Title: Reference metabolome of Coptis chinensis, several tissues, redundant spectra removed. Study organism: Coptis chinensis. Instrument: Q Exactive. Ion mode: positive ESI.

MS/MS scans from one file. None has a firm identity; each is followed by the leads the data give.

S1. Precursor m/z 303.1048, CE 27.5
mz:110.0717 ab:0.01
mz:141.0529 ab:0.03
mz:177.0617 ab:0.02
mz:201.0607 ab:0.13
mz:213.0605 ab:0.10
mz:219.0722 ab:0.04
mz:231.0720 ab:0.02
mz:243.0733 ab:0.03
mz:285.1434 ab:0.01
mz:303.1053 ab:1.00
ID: Tentative formulas, best first: C11H20NaO8+, score 0.08. Losses from the precursor: C6H10O5 to 141.0529.

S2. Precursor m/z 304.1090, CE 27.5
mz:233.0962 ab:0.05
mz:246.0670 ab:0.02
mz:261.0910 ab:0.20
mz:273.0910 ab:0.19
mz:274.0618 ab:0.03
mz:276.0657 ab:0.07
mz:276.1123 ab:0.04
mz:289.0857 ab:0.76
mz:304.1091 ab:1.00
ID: Tentative formulas, best first: C15H15FN3O3+, score 0.65; C18H14N3O2+, score 0.20. If right, neutral C15H14FN3O3, [M+H]+.

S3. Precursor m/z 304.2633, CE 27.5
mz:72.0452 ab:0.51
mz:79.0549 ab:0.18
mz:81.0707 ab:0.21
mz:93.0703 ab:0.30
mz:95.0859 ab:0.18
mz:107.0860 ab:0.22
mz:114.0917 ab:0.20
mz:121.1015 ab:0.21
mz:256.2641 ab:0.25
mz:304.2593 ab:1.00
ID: Fragments with one fitting formula: 121.1015 C9H13+, 114.0917 C6H12NO+, 107.0860 C8H11+, 95.0859 C7H11+, 93.0703 C7H9+, 79.0549 C6H7+.

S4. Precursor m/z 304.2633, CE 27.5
mz:67.0551 ab:0.16 "C5H7+"
mz:69.0707 ab:0.07 "C5H9+"
mz:79.0551 ab:0.05 "C6H7+"
mz:81.0706 ab:0.15 "C6H9+"
mz:93.0707 ab:0.06 "C7H9+"
mz:95.0862 ab:0.11 "C7H11+"
mz:98.0607 ab:0.15 "C5H8NO+"
mz:109.1016 ab:0.05 "C8H13+"
mz:276.0660 ab:0.05
mz:304.2635 ab:1.00 "precursor"
ID: Ion formula probably C20H34NO+. (p = 0.59).
Chance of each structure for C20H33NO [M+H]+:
- CCC=CCC=CCC=CCCCCCCCC1=NCCO1 (in silico), p=0.12
- none of these, p=0.88

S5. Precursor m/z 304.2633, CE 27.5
mz:67.0551 ab:0.16 "C5H7+"
mz:69.0707 ab:0.07 "C5H9+"
mz:79.0551 ab:0.05 "C6H7+"
mz:81.0706 ab:0.15 "C6H9+"
mz:93.0707 ab:0.06 "C7H9+"
mz:95.0862 ab:0.11 "C7H11+"
mz:98.0607 ab:0.15 "C5H8NO+"
mz:109.1016 ab:0.05 "C8H13+"
mz:276.0660 ab:0.05
mz:304.2635 ab:1.00 "precursor"
ID: Ion formula probably C20H34NO+. (p = 0.59).
Chance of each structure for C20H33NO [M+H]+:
- CCC=CCC=CCC=CCCCCCCCC1=NCCO1 (in silico), p=0.12
- none of these, p=0.88

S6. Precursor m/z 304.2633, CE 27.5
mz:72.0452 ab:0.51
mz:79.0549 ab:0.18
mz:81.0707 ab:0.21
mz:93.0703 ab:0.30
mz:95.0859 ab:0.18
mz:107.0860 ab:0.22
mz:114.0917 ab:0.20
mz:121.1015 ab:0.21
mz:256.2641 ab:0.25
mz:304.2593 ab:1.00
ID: Fragments with one fitting formula: 121.1015 C9H13+, 114.0917 C6H12NO+, 107.0860 C8H11+, 95.0859 C7H11+, 93.0703 C7H9+, 79.0549 C6H7+.

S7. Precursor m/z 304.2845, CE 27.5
mz:56.0504 ab:0.09 "C3H6N+"
mz:57.0709 ab:0.08 "C4H9+"
mz:60.0453 ab:0.24 "C2H6NO+"
mz:88.0764 ab:0.12 "C4H10NO+"
mz:118.0866 ab:0.08 "C5H12NO2+"
mz:122.0815 ab:0.08 "C4H12NO3+"
mz:217.0755 ab:0.09
mz:256.2634 ab:0.44 "C16H34NO+ (CH4O2 lost)"
mz:276.0660 ab:0.08
mz:304.2849 ab:1.00 "precursor"
ID: [M+H]+ of C17H37NO3; a weak lead is N,N-bis(2-hydroxyethyl)tridecan-1-amine oxide, CCCCCCCCCCCCC[N+]([O-])(CCO)CCO or something close to it. (p = 0.53).
Chance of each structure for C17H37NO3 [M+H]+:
- N,N-bis(2-hydroxyethyl)tridecan-1-amine oxide, CCCCCCCCCCCCC[N+]([O-])(CCO)CCO, p=0.53
- none of these, p=0.47

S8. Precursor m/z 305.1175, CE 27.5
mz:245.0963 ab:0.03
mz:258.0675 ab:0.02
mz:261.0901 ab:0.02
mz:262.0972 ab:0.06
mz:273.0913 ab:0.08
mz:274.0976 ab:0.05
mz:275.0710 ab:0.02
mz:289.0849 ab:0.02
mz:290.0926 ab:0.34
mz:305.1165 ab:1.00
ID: Composition C20H17O3+; not identified further.

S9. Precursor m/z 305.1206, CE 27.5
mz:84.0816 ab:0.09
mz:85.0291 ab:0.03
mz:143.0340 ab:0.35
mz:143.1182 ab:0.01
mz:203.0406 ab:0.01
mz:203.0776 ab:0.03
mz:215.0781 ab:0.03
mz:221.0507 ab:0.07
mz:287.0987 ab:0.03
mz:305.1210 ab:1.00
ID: Fragments with one fitting formula: 85.0291 C4H5O2+.

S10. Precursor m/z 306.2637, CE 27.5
mz:55.0552 ab:0.17 "C4H7+"
mz:56.0504 ab:0.19 "C3H6N+"
mz:58.0661 ab:0.17 "C3H8N+"
mz:69.0707 ab:0.32 "C5H9+"
mz:74.0608 ab:0.26 "C3H8NO+"
mz:83.0862 ab:0.22 "C6H11+"
mz:97.1016 ab:0.21 "C7H13+"
mz:122.0814 ab:0.88 "C4H12NO3+"
mz:278.0809 ab:0.15
mz:306.2639 ab:1.00 "precursor"
ID: Ion formula probably C16H36NO4+. (p = 0.88).
Chance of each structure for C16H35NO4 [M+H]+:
- 2-hydroxy-N,N-bis(2-hydroxyethyl)dodecan-1-amine oxide, CCCCCCCCCCC(O)C[N+]([O-])(CCO)CCO, p=0.16
- [O-][N+](CCO)(CCO)CCCCCCCCCCCCO (in silico), p=0.12
- none of these, p=0.72

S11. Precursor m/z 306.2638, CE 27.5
mz:55.0552 ab:0.10 "C4H7+"
mz:56.0504 ab:0.12 "C3H6N+"
mz:69.0707 ab:0.25 "C5H9+"
mz:74.0608 ab:0.17 "C3H8NO+"
mz:83.0863 ab:0.17 "C6H11+"
mz:97.1017 ab:0.13 "C7H13+"
mz:122.0814 ab:0.47 "C4H12NO3+"
mz:258.2426 ab:0.23 "C15H32NO2+ (CH4O2 lost)"
mz:278.0812 ab:0.17
mz:306.2639 ab:1.00 "precursor"
ID: Ion formula probably C16H36NO4+. (p = 0.88).
Chance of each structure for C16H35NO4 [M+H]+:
- 2-hydroxy-N,N-bis(2-hydroxyethyl)dodecan-1-amine oxide, CCCCCCCCCCC(O)C[N+]([O-])(CCO)CCO, p=0.16
- [O-][N+](CCO)(CCO)CCCCCCCCCCCCO (in silico), p=0.12
- none of these, p=0.72

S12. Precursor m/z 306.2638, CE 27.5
mz:55.0552 ab:0.10 "C4H7+"
mz:56.0504 ab:0.12 "C3H6N+"
mz:69.0707 ab:0.25 "C5H9+"
mz:74.0608 ab:0.17 "C3H8NO+"
mz:83.0863 ab:0.17 "C6H11+"
mz:97.1017 ab:0.13 "C7H13+"
mz:122.0814 ab:0.47 "C4H12NO3+"
mz:258.2426 ab:0.23 "C15H32NO2+ (CH4O2 lost)"
mz:278.0812 ab:0.17
mz:306.2639 ab:1.00 "precursor"
ID: Ion formula probably C16H36NO4+. (p = 0.88).
Chance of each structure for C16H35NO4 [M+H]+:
- 2-hydroxy-N,N-bis(2-hydroxyethyl)dodecan-1-amine oxide, CCCCCCCCCCC(O)C[N+]([O-])(CCO)CCO, p=0.16
- [O-][N+](CCO)(CCO)CCCCCCCCCCCCO (in silico), p=0.12
- none of these, p=0.72

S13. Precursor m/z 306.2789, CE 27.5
mz:55.0552 ab:0.05 "C4H7+"
mz:67.0551 ab:0.05 "C5H7+"
mz:69.0707 ab:0.07 "C5H9+"
mz:81.0707 ab:0.06 "C6H9+"
mz:95.0861 ab:0.06 "C7H11+"
mz:98.0605 ab:0.10 "C5H8NO+"
mz:109.1017 ab:0.02 "C8H13+"
mz:165.1270 ab:0.04 "C11H17O+"
mz:278.0820 ab:0.04
mz:306.2790 ab:1.00 "precursor"
ID: C20H36NO+; most likely C20H35NO as [M+H]+. No structure assigned. (p = 0.70).
Chance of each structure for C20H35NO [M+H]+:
- 2-[(8Z,11Z)-heptadeca-8,11-dienyl]-4,5-dihydro-1,3-oxazole, CCCCCC=CCC=CCCCCCCCC1=NCCO1, p=0.49
- none of these, p=0.51

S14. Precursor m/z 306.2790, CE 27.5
mz:67.0552 ab:0.35 "C5H7+"
mz:72.0452 ab:0.50 "C3H6NO+"
mz:81.0706 ab:0.45 "C6H9+"
mz:93.0704 ab:0.13 "C7H9+"
mz:95.0862 ab:0.42 "C7H11+"
mz:107.0858 ab:0.13 "C8H11+"
mz:109.1016 ab:0.17 "C8H13+"
mz:114.0916 ab:0.11 "C6H12NO+"
mz:278.0812 ab:0.88
mz:306.2792 ab:1.00 "precursor"
ID: Composition C20H36NO+; not identified further. Likely class: Fatty Acyls. (p = 0.98)

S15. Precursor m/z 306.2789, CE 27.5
mz:67.0552 ab:0.35 "C5H7+"
mz:72.0452 ab:0.73 "C3H6NO+"
mz:81.0706 ab:0.45 "C6H9+"
mz:95.0862 ab:0.40 "C7H11+"
mz:109.1015 ab:0.18 "C8H13+"
mz:114.0917 ab:0.12 "C6H12NO+"
mz:123.1172 ab:0.06 "C9H15+"
mz:128.1075 ab:0.11 "C7H14NO+"
mz:278.0807 ab:0.27
mz:306.2788 ab:1.00 "precursor"
ID: Probably FA 18:3 amide of dimethylamine, C20H35NO, as [M+H]+. (p = 0.79)

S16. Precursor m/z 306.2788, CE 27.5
mz:67.0551 ab:0.45 "C5H7+"
mz:69.0706 ab:0.14 "C5H9+"
mz:72.0452 ab:0.24 "C3H6NO+"
mz:81.0706 ab:0.65 "C6H9+"
mz:93.0704 ab:0.12 "C7H9+"
mz:95.0861 ab:0.57 "C7H11+"
mz:109.1017 ab:0.30 "C8H13+"
mz:121.1014 ab:0.12 "C9H13+"
mz:123.1170 ab:0.16 "C9H15+"
mz:306.2790 ab:1.00 "precursor"
ID: Tentatively the lipid FA 18:3 amide of ethylamine (C20H35NO, [M+H]+). (p = 0.55)

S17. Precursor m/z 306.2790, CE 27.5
mz:67.0552 ab:0.50 "C5H7+"
mz:79.0550 ab:0.61 "C6H7+"
mz:81.0707 ab:0.60 "C6H9+"
mz:91.0549 ab:0.47 "C7H7+"
mz:93.0704 ab:0.55 "C7H9+"
mz:95.0859 ab:0.38 "C7H11+"
mz:121.1017 ab:0.41 "C9H13+"
mz:147.1171 ab:0.25 "C11H15+"
mz:278.0807 ab:0.82
mz:306.2790 ab:1.00 "precursor"
ID: Composition C20H36NO+; not identified further. (p = 0.98)

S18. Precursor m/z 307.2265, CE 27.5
mz:55.0552 ab:0.43 "C4H7+"
mz:67.0551 ab:0.52 "C5H7+"
mz:79.0549 ab:0.65 "C6H7+"
mz:81.0706 ab:0.72 "C6H9+"
mz:93.0704 ab:0.56 "C7H9+"
mz:97.1018 ab:0.38 "C7H13+"
mz:107.0861 ab:0.71 "C8H11+"
mz:125.0964 ab:0.41 "C8H13O+"
mz:149.0961 ab:0.63 "C10H13O+"
mz:275.2001 ab:1.00 "C18H27O2+ (CH4O lost)"
ID: Tentatively the lipid FA 18:4;O methyl ester (C19H30O3, [M+H]+). (p = 0.51)

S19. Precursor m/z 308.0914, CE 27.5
mz:265.0744 ab:0.02 "C16H11NO3+•"
mz:278.0812 ab:0.01 "C17H12NO3+ (CH2O lost)"
mz:280.0969 ab:0.05 "C17H14NO3+ (CO lost)"
mz:293.0691 ab:0.01 "C17H11NO4+•"
mz:308.0916 ab:1.00 "precursor"
ID: C18H14NO4+; most likely C18H13NO4 as [M+H]+. No structure assigned. (p = 0.85)

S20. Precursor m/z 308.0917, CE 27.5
mz:265.0732 ab:0.28 "C16H11NO3+•"
mz:279.0898 ab:0.04
mz:280.0968 ab:1.00 "C17H14NO3+ (CO lost)"
mz:308.0918 ab:0.83 "precursor"
ID: C18H14NO4+; most likely C18H13NO4 as [M+H]+. No structure assigned. (p = 0.87)

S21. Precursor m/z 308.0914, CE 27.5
mz:265.0732 ab:0.28 "C16H11NO3+•"
mz:279.0890 ab:0.08
mz:280.0967 ab:0.92 "C17H14NO3+ (CO lost)"
mz:292.0964 ab:0.04
mz:308.0919 ab:1.00 "precursor"
ID: C18H14NO4+; most likely C18H13NO4 as [M+H]+. No structure assigned. (p = 0.87)

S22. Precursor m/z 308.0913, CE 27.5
mz:265.0732 ab:0.32 "C16H11NO3+•"
mz:279.0886 ab:0.04
mz:280.0969 ab:1.00 "C17H14NO3+ (CO lost)"
mz:308.0917 ab:0.75 "precursor"
ID: C18H14NO4+; most likely C18H13NO4 as [M+H]+. No structure assigned. (p = 0.87)

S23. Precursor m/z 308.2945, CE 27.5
mz:55.0551 ab:0.03 "C4H7+"
mz:57.0706 ab:0.03 "C4H9+"
mz:67.0550 ab:0.02 "C5H7+"
mz:69.0706 ab:0.04 "C5H9+"
mz:81.0707 ab:0.03 "C6H9+"
mz:82.0657 ab:0.02 "C5H8N+"
mz:83.0861 ab:0.02 "C6H11+"
mz:95.0862 ab:0.04 "C7H11+"
mz:98.0604 ab:0.07 "C5H8NO+"
mz:308.2944 ab:1.00 "precursor"
ID: C20H38NO+; most likely C20H37NO as [M+H]+. No structure assigned. (p = 0.72).
Chance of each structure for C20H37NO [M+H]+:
- 2-[(E)-heptadec-9-enyl]-4,5-dihydro-1,3-oxazole, CCCCCCCC=CCCCCCCCCC1=NCCO1, p=0.26
- none of these, p=0.74

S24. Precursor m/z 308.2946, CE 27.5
mz:67.0551 ab:0.53 "C5H7+"
mz:69.0707 ab:0.68 "C5H9+"
mz:81.0707 ab:0.82 "C6H9+"
mz:83.0862 ab:0.48 "C6H11+"
mz:95.0861 ab:0.84 "C7H11+"
mz:97.1016 ab:0.37 "C7H13+"
mz:109.1016 ab:0.55 "C8H13+"
mz:273.2579 ab:0.37 "C20H33+ (H2O + NH3 lost)"
mz:291.2682 ab:0.75 "C20H35O+ (NH3 lost)"
mz:308.2947 ab:1.00 "precursor"
ID: C20H38NO+; most likely C20H37NO as [M+H]+. No structure assigned. (p = 0.86)

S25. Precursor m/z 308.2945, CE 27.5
mz:55.0552 ab:0.18 "C4H7+"
mz:67.0551 ab:0.19 "C5H7+"
mz:69.0707 ab:0.36 "C5H9+"
mz:72.0452 ab:0.36 "C3H6NO+"
mz:81.0705 ab:0.29 "C6H9+"
mz:83.0861 ab:0.24 "C6H11+"
mz:95.0861 ab:0.29 "C7H11+"
mz:109.1016 ab:0.19 "C8H13+"
mz:291.2683 ab:0.29 "C20H35O+ (NH3 lost)"
mz:308.2946 ab:1.00 "precursor"
ID: Tentatively the lipid FA 18:2 amide of dimethylamine (C20H37NO, [M+H]+). (p = 0.55)

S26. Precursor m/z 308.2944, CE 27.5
mz:55.0552 ab:0.43 "C4H7+"
mz:67.0551 ab:0.51 "C5H7+"
mz:69.0707 ab:0.77 "C5H9+"
mz:81.0706 ab:0.73 "C6H9+"
mz:83.0862 ab:0.59 "C6H11+"
mz:95.0860 ab:0.89 "C7H11+"
mz:97.1018 ab:0.45 "C7H13+"
mz:109.1015 ab:0.51 "C8H13+"
mz:291.2682 ab:0.72 "C20H35O+ (NH3 lost)"
mz:308.2947 ab:1.00 "precursor"
ID: C20H38NO+; most likely C20H37NO as [M+H]+. No structure assigned. (p = 0.86)

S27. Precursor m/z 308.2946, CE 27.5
mz:55.0552 ab:0.35 "C4H7+"
mz:67.0551 ab:0.50 "C5H7+"
mz:69.0706 ab:0.59 "C5H9+"
mz:81.0706 ab:0.70 "C6H9+"
mz:83.0862 ab:0.46 "C6H11+"
mz:95.0861 ab:0.86 "C7H11+"
mz:97.1018 ab:0.40 "C7H13+"
mz:109.1016 ab:0.46 "C8H13+"
mz:291.2684 ab:0.50 "C20H35O+ (NH3 lost)"
mz:308.2948 ab:1.00 "precursor"
ID: Tentatively the lipid FA 20:2 amide (C20H37NO, [M+H]+). (p = 0.59)

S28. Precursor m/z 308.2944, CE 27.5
mz:55.0551 ab:0.36 "C4H7+"
mz:67.0551 ab:0.49 "C5H7+"
mz:69.0707 ab:0.79 "C5H9+"
mz:81.0706 ab:0.93 "C6H9+"
mz:83.0862 ab:0.60 "C6H11+"
mz:95.0860 ab:0.96 "C7H11+"
mz:97.1017 ab:0.49 "C7H13+"
mz:109.1015 ab:0.58 "C8H13+"
mz:291.2680 ab:0.69 "C20H35O+ (NH3 lost)"
mz:308.2946 ab:1.00 "precursor"
ID: C20H38NO+; most likely C20H37NO as [M+H]+. No structure assigned. (p = 0.87)

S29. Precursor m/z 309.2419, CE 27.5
mz:67.0551 ab:0.35 "C5H7+"
mz:69.0707 ab:0.33 "C5H9+"
mz:79.0550 ab:0.26 "C6H7+"
mz:81.0343 ab:0.26 "C5H5O+"
mz:81.0706 ab:0.40 "C6H9+"
mz:93.0704 ab:0.32 "C7H9+"
mz:95.0498 ab:0.27 "C6H7O+"
mz:107.0859 ab:0.23 "C8H11+"
mz:151.1118 ab:0.27 "C10H15O+"
mz:277.2161 ab:1.00 "C18H29O2+ (CH4O lost)"
ID: Probably FA 18:3;O methyl ester, C19H32O3, as [M+H]+. (p = 0.75)

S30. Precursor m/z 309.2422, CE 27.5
mz:67.0551 ab:0.62 "C5H7+"
mz:71.0864 ab:0.71 "C5H11+"
mz:79.0550 ab:0.48 "C6H7+"
mz:81.0707 ab:0.59 "C6H9+"
mz:93.0705 ab:0.62 "C7H9+"
mz:95.0862 ab:0.49 "C7H11+"
mz:99.0810 ab:0.56 "C6H11O+"
mz:107.0860 ab:0.54 "C8H11+"
mz:277.2163 ab:1.00 "C18H29O2+ (CH4O lost)"
mz:291.1959 ab:0.49
ID: Tentatively the lipid FA 18:3;O methyl ester (C19H32O3, [M+H]+). (p = 0.62)
